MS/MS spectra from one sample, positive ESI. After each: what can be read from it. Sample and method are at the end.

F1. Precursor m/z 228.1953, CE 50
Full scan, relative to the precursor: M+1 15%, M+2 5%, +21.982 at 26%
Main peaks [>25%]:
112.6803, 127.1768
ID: The ion is C13H26NO2+. This scan alone may not settle the call. Much of the strong signal is not assigned to this ion. tR 602 s.

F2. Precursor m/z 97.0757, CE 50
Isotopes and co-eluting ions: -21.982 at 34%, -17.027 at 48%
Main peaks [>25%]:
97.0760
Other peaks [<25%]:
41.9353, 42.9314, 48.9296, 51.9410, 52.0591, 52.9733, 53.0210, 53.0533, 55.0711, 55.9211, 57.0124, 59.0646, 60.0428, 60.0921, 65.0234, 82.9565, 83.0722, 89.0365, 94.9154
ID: The ion is C5H9N2+. This scan alone may not settle the call. tR 602 s.

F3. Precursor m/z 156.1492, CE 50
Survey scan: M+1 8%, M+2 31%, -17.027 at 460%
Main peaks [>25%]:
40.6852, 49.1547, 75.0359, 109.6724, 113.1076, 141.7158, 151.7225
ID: The ion is C8H18N3+. This scan alone may not settle the call. Much of the strong signal is not assigned to this ion. tR 602 s.

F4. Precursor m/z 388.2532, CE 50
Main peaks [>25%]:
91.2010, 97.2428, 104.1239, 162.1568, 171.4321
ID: Ion formula probably C16H38NO9+. This scan alone may not settle the call. Much of the strong signal is not assigned to this ion. The spectrum may be mixed. tR 602 s.

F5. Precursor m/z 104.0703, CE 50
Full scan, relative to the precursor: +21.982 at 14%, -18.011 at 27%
Main peaks [>25%]:
44.0493 [C2H6N+ loss of C2H4O2], 51.9430, 58.0652 [C3H8N+ loss of CH2O2]
ID: C4H10NO2+; most likely C4H9NO2 as [M+H]+. No structure assigned. Class: Carboxylic acids and derivatives. tR 602 s.
Chance of each structure for C4H9NO2 [M+H]+: Dimethylglycine, CN(C)CC(=O)O (10%) | 2-aminobutyric acid, CCC(N)C(=O)O (9%) | not listed (81%)

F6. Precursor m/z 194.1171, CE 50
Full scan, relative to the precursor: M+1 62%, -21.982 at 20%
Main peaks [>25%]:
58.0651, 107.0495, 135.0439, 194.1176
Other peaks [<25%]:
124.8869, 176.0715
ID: Mass differences fit C3H9N to 135.0439. tR 603 s.

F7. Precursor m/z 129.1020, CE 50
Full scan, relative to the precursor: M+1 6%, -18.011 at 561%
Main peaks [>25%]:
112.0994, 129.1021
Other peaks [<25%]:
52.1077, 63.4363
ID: The ion is C6H13N2O+. This scan alone may not settle the call. tR 603 s.

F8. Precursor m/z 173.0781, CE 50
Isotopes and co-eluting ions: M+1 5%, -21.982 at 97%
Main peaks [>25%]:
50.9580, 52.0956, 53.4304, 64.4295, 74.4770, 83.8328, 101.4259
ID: The ion is C6H14NaO4+. This ion alone may not settle the call. Much of the strong signal is not assigned to this ion. tR 603 s.

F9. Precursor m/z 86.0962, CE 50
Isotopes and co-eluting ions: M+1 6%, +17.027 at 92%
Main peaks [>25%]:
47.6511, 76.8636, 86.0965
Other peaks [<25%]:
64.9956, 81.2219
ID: The ion is C5H12N+. This scan alone may not settle the call. Much of the strong signal is not assigned to this ion. tR 603 s.

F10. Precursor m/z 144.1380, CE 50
Main peaks [>25%]:
72.0807 [C4H10N+ loss of C4H8O]
Other peaks [<25%]:
44.4713, 54.9376, 56.1381
ID: The ion is C8H18NO+. This scan alone may not settle the call. The spectrum may be mixed. tR 603 s.

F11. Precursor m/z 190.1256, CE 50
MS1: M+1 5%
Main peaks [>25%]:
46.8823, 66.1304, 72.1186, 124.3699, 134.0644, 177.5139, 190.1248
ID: The ion is C9H20NOS+. This scan alone may not settle the call. Much of the strong signal is not assigned to this ion. tR 604 s.

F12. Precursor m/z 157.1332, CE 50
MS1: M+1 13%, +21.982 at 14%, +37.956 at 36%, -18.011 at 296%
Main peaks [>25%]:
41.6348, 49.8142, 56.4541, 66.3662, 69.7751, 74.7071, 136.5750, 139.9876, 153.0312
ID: The ion is C8H17N2O+. This scan alone may not settle the call. Much of the strong signal is not assigned to this ion. tR 604 s.

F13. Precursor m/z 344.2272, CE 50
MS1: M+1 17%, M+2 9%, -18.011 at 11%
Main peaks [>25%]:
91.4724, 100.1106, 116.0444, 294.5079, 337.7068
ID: Ion formula probably C14H34NO8+. This scan alone may not settle the call. Much of the strong signal is not assigned to this ion. tR 604 s.

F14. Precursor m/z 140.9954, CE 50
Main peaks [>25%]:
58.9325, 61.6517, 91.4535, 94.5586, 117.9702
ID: Reads as inorganic or metal-containing ion. This scan alone may not settle the call. The spectrum may be mixed. tR 604 s.

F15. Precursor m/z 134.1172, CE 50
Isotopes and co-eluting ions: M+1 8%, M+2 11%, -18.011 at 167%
Main peaks [>25%]:
72.0808 [C4H10N+ loss of C2H6O2]
Other peaks [<25%]:
40.9607, 48.2170, 58.7037, 66.5983
ID: The ion is C6H16NO2+. This scan alone may not settle the call. tR 604 s.

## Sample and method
Instrument: Thermo Orbitrap Exploris 240
Run type: blank
Dataset: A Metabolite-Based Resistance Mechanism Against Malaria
